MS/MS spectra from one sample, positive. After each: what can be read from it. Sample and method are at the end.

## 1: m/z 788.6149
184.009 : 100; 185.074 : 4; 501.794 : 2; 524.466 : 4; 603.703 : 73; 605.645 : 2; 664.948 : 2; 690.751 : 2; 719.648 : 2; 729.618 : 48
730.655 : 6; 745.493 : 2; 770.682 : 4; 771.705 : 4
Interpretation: Tentative composition C44H87NO8P+. Retention time: 42.0 min.

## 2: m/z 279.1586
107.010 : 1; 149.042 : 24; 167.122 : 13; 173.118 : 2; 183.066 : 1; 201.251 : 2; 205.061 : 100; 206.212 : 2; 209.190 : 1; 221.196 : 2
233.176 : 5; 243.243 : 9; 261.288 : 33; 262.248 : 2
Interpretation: The ion is C16H23O4+. This scan alone may not settle the call. Much of the strong signal is not assigned to this ion. Retention time: 42.7 min.

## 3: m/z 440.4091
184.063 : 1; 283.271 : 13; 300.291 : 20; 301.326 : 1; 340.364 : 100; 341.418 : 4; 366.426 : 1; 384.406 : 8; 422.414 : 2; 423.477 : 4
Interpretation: Tentative composition C27H54NO3+. This scan alone may not settle the call. Much of the strong signal is not assigned to this ion. Retention time: 42.8 min.

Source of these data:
Organism or sample type: Papio anubis
Instrument: LTQ Orbitrap Velos (Thermo Scientific)
Sample: material: fetal cardiac tissue
Title: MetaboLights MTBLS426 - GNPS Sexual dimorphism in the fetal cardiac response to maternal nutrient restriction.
